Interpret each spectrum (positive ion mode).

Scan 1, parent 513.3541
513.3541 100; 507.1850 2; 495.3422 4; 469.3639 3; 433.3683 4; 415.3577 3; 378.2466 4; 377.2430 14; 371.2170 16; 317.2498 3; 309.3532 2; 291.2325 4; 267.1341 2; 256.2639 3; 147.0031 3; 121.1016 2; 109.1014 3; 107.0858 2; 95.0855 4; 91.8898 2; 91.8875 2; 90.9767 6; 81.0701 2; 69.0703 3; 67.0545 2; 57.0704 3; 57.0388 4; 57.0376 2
Tentative composition C27H49N2O7+. This scan alone may not settle the call. Retention 6.9 min.

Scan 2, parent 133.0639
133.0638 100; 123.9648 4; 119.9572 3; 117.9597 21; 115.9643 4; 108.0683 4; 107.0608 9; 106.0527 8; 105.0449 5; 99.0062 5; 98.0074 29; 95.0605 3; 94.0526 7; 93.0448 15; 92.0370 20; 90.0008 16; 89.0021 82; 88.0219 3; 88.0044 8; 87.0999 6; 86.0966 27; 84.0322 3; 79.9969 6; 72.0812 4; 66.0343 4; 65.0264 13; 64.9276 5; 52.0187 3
Fragments with one fitting formula: 105.0449 C6H5N2+, 93.0448 C5H5N2+, 86.0966 C5H12N+, 72.0812 C4H10N+. Commonly read as 86.0966 (leucine or isoleucine immonium), though other structures fit. Retention 6.9 min.

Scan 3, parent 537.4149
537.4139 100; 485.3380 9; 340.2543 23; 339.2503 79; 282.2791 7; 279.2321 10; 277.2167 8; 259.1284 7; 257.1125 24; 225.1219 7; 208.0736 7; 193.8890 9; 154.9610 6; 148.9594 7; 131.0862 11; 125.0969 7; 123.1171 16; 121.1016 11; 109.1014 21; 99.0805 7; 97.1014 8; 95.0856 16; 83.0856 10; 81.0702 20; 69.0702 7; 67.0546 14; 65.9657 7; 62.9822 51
Tentative composition C32H57O6+. Another ion of the same compound would help confirm this. Retention 7.0 min.

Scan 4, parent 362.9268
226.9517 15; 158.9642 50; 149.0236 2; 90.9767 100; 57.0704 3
Reads as salt cluster ion (C5H5O10Na6+). Estimated probability 0.94. Retention 7.0 min.

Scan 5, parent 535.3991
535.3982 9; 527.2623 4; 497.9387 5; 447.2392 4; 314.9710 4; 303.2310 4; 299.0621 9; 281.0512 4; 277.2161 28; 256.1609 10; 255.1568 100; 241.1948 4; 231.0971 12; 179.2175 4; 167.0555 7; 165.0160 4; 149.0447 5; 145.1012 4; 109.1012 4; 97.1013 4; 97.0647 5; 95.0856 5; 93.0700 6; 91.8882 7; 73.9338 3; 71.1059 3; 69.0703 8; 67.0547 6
Tentative composition C32H55O6+. Another ion of the same compound would help confirm this. Retention 7.0 min.

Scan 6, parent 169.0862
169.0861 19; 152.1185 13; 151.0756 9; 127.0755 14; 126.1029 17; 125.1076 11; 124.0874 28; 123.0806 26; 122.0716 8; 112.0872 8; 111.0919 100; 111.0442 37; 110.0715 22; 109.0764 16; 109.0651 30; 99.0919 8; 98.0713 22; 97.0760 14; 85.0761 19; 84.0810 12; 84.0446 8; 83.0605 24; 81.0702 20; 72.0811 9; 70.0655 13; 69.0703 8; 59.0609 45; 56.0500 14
Precursor loses C2H2O to 127.0755, CH2O2 to 123.0806, C2H4O2 to 109.0651. Fragments with one fitting formula: 151.0756 C9H11O2+, 127.0755 C7H11O2+, 124.0874 C6H10N3+, 123.0806 C8H11O+, 122.0716 C6H8N3+, 112.0872 C5H10N3+, 111.0919 C6H11N2+, 111.0442 C6H7O2+, 110.0715 C5H8N3+, 109.0764 C6H9N2+, 109.0651 C7H9O+, 99.0919 C5H11N2+, 98.0713 C4H8N3+, 97.0760 C5H9N2+, 81.0702 C6H9+, 69.0703 C5H9+, 59.0609 C2H7N2+. Commonly read as 110.0715 (histidine immonium), though other structures fit. Retention 7.0 min.

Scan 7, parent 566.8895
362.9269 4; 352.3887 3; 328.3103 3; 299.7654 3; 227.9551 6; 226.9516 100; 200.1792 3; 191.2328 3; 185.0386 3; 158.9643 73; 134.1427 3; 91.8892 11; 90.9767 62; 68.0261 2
Reads as inorganic or metal-containing ion. Estimated probability 0.80. Retention 7.1 min.

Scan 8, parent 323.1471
323.1469 100 <precursor>; 265.1049 20 <C12H18NaO5+ loss of C3H6O>; 245.9689 5; 237.1100 11 <C11H18NaO4+ loss of C4H6O2>; 235.1306 10 <C12H20NaO3+ loss of C3H4O3>; 209.0788 14 <C9H14NaO4+ loss of C6H10O2>; 193.0844 6 <C9H14NaO3+ loss of C6H10O3>; 191.0686 6 <C9H12NaO3+ loss of C6H12O3>; 177.0891 5 <C9H14NaO2+ loss of C6H10O4>; 142.9369 5; 123.0420 11 <C5H8NaO2+>; 120.9920 5; 120.9873 7; 95.0856 6 <C7H11+>; 83.0857 11 <C6H11+>; 59.0496 9 <C3H7O+>; 58.0424 4; 57.0705 6 <C4H9+>; 57.0340 5 <C3H5O+>
Tentative composition C15H24NaO6+. This scan alone may not settle the call. Estimated probability 0.81. Retention 7.1 min.

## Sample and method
Species: Homo sapiens
Mass spectrometer: Q Exactive
Study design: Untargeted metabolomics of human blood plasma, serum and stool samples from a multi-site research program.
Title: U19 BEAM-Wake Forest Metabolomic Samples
